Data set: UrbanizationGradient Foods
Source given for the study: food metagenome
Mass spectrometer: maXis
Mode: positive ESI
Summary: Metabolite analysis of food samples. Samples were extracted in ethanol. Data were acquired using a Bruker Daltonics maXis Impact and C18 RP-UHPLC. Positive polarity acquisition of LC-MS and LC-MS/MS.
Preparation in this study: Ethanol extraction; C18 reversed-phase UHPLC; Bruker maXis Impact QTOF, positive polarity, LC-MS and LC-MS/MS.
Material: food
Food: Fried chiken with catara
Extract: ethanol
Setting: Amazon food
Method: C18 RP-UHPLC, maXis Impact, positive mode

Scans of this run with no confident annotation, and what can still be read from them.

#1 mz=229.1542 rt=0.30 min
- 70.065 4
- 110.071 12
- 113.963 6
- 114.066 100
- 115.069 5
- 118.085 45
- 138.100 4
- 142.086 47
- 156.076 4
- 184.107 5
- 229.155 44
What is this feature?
The ion is C11H21N2O3+. A better scan would help confirm this.

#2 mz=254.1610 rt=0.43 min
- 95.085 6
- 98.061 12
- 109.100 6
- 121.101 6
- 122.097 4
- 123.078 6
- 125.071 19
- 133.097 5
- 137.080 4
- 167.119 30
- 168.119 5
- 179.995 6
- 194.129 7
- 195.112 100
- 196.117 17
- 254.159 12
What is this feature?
[M+H]+ of C11H19N5O2; a weak lead is Verpacamide A, NC(N)=NCCCC1NC(=O)C2CCCN2C1=O or something close to it. Class: Carboxylic acids and derivatives. Confidence 0.67.
Peak formulas, by exact mass: m/z 254.159 C11H20N5O2+ precursor; m/z 195.112 C10H15N2O2+ (loss of CH5N3); m/z 194.129 C10H16N3O+ (loss of CH4N2O); m/z 167.119 C9H15N2O+ (loss of C2H5N3O); m/z 133.097 C5H13N2O2+; m/z 125.071 C6H9N2O+; m/z 122.097 C8H12N+; m/z 95.085 C7H11+
Chance of each structure for C11H19N5O2 [M+H]+: Verpacamide A, NC(N)=NCCCC1NC(=O)C2CCCN2C1=O 0.67; other 0.33

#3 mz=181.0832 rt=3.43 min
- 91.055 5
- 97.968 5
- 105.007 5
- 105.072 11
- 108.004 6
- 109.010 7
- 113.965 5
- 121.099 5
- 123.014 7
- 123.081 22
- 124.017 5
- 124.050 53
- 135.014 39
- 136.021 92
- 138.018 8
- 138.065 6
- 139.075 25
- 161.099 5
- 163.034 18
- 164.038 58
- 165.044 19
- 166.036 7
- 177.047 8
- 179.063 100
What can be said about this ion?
Best ion formula, uncertain: C8H14NaO3+. The call may need more than this one scan. Some main peaks are unassigned, so the spectrum may be mixed.

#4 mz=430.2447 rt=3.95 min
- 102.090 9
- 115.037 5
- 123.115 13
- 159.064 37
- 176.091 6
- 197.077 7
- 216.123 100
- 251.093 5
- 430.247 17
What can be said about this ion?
No formula scored well. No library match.

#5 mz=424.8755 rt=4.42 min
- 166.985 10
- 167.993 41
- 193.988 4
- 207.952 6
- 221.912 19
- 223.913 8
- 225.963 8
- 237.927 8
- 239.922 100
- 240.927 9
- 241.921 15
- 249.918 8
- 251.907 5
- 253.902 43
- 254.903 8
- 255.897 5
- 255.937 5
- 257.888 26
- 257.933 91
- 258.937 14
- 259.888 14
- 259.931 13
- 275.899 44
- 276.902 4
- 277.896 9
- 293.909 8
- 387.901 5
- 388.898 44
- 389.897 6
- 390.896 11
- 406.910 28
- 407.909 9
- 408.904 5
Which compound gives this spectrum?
Likely inorganic or metal-containing ion. Confidence 0.80.

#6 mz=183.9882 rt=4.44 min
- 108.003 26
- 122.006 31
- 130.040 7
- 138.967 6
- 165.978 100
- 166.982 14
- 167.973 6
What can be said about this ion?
[M+H]+ of C7H5NOS2; best candidate, uncertain: 2-hydroxysulfanyl-1,3-benzothiazole, OSc1nc2ccccc2s1. Confidence 0.60.
Peak formulas, by exact mass: m/z 165.978 C7H4NS2+ (loss of H2O); m/z 122.006 C6H4NS+ (loss of CH2OS); m/z 108.003 C6H4S+•
Chance of each structure for C7H5NOS2 [M+H]+: 2-hydroxysulfanyl-1,3-benzothiazole, OSc1nc2ccccc2s1 0.60; other 0.40

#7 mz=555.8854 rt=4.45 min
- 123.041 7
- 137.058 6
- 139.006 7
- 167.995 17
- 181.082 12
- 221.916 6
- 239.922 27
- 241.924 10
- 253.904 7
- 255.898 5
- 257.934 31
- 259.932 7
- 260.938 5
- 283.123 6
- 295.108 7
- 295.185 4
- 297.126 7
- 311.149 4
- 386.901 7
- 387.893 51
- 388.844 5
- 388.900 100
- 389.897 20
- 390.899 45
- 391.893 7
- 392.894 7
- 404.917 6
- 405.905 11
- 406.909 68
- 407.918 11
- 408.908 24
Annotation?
Likely inorganic or metal-containing ion. Confidence 0.80.

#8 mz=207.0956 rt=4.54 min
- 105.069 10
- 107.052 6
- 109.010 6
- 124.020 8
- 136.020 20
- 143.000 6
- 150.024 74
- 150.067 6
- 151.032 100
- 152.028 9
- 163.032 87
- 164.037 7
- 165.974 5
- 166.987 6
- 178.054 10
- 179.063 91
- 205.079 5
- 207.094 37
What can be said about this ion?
[M+H]+ of C11H14N2S; best candidate, uncertain: N,N-diethyl-1,3-benzothiazol-2-amine, CCN(CC)c1nc2ccccc2s1. Class: Benzothiazoles. Confidence 0.66.
Peak formulas, by exact mass: m/z 207.094 C11H15N2S+ precursor; m/z 179.063 C9H11N2S+ (loss of C2H4); m/z 163.032 C8H7N2S+ (loss of C3H8); m/z 151.032 C7H7N2S+ (loss of C4H8); m/z 150.024 C7H6N2S+•; m/z 136.020 C7H6NS+ (loss of C4H9N); m/z 109.010 C6H5S+ (loss of C5H10N2); m/z 105.069 C8H9+
Chance of each structure for C11H14N2S [M+H]+: N,N-diethyl-1,3-benzothiazol-2-amine, CCN(CC)c1nc2ccccc2s1 0.66; other 0.34

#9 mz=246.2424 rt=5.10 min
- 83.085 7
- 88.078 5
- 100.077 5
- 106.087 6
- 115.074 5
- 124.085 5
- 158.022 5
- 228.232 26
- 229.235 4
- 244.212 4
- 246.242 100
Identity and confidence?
The ion is C14H32NO2+.

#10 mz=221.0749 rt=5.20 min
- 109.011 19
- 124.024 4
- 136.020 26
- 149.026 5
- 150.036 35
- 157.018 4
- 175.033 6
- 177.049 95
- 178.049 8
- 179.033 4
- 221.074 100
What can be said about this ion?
[M+H]+ of C11H12N2OS, probably 2-(4-Morpholinyl)benzothiazole, c1ccc2sc(N3CCOCC3)nc2c1. Class: Benzothiazoles. A better scan would help confirm this. Confidence 0.76.
Peak formulas, by exact mass: m/z 221.074 C11H13N2OS+ precursor; m/z 177.049 C9H9N2S+ (loss of C2H4O); m/z 175.033 C9H7N2S+ (loss of C2H6O); m/z 150.036 C8H8NS+ (loss of C3H5NO); m/z 109.011 C6H5S+
Chance of each structure for C11H12N2OS [M+H]+: 2-(4-Morpholinyl)benzothiazole, c1ccc2sc(N3CCOCC3)nc2c1 0.76; other 0.24

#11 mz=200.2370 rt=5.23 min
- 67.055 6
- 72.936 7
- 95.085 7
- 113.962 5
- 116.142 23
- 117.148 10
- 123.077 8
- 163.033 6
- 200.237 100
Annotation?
Best ion formula, uncertain: C13H30N+.

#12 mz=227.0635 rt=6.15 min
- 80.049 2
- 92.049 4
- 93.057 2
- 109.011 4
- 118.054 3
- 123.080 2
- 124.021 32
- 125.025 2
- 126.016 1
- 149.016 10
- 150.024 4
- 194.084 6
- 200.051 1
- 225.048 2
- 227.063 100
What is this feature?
[M+H]+ of C13H10N2S; best candidate, uncertain: N-phenyl-1,3-benzothiazol-2-amine, c1ccc(Nc2nc3ccccc3s2)cc1. Class: Benzothiazoles. Confidence 0.56.
Peak formulas, by exact mass: m/z 227.063 C13H11N2S+ precursor; m/z 194.084 C13H10N2+•; m/z 150.024 C7H6N2S+•; m/z 149.016 C7H5N2S+ (loss of C6H6); m/z 124.021 C6H6NS+; m/z 109.011 C6H5S+; m/z 92.049 C6H6N+; m/z 80.049 C5H6N+
Chance of each structure for C13H10N2S [M+H]+: N-phenyl-1,3-benzothiazol-2-amine, c1ccc(Nc2nc3ccccc3s2)cc1 0.56; other 0.44

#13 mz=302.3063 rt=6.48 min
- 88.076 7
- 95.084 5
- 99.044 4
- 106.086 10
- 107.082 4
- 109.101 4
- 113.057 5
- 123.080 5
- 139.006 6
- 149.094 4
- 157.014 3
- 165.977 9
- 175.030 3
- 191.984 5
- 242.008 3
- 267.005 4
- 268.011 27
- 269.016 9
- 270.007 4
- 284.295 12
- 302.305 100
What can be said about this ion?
The ion is C18H40NO2+. A better scan would help confirm this.

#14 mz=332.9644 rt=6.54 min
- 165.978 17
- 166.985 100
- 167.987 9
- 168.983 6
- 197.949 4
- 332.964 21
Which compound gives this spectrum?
Likely inorganic or metal-containing ion. A better scan would help confirm this. Confidence 0.78.

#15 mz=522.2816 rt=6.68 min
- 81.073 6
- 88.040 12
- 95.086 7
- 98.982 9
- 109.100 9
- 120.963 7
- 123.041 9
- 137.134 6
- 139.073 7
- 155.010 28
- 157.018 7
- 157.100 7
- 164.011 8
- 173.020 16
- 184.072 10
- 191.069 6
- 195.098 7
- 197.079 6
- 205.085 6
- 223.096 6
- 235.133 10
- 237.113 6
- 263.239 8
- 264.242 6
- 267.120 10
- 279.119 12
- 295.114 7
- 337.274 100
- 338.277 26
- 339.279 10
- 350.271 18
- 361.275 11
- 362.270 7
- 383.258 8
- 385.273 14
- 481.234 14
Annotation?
Likely the lipid LPS 18:2 (C24H44NO9P, [M+H]+). Confidence 0.76.
Peak formulas, by exact mass: m/z 362.270 C22H36NO3+; m/z 337.274 C21H37O3+; m/z 235.133 C14H19O3+; m/z 223.096 C12H15O4+; m/z 205.085 C12H13O3+; m/z 173.020 C3H10O6P+; m/z 164.011 C4H7NO4P+; m/z 155.010 C3H8O5P+; m/z 109.100 C8H13+; m/z 95.086 C7H11+

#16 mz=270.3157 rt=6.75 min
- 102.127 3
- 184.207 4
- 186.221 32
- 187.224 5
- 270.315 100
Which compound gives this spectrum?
The ion is C18H40N+. Class: Organonitrogen compounds. A better scan would help confirm this. Confidence 0.96.
Peak formulas, by exact mass: m/z 270.315 C18H40N+ precursor; m/z 186.221 C12H28N+ (loss of C6H12); m/z 102.127 C6H16N+
